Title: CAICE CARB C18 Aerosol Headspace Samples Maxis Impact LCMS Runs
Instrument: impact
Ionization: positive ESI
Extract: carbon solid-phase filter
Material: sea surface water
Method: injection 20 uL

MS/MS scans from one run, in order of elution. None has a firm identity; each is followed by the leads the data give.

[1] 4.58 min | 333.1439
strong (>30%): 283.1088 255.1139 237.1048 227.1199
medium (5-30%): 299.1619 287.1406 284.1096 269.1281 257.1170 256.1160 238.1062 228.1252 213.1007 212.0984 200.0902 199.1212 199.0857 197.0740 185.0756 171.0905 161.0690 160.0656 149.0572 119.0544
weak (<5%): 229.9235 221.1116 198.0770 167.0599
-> Formula candidates: C14H25N2O5S+, score 0.10. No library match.

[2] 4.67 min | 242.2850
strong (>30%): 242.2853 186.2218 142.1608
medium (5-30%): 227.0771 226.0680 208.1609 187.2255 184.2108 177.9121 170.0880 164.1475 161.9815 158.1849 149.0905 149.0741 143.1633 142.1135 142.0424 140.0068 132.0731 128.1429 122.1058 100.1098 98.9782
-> [M]+ of C16H36N; probably Tetrabutylammonium, CCCC[N+](CCCC)(CCCC)CCCC or a near isomer. Some main peaks are unassigned, so the spectrum may be mixed.

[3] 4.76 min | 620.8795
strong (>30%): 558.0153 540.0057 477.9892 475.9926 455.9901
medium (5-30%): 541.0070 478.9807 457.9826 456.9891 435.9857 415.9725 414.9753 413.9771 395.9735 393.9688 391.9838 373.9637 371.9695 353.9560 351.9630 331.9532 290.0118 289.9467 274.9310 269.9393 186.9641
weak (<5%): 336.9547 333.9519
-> Reads as inorganic or metal-containing ion. Estimated probability 0.80.
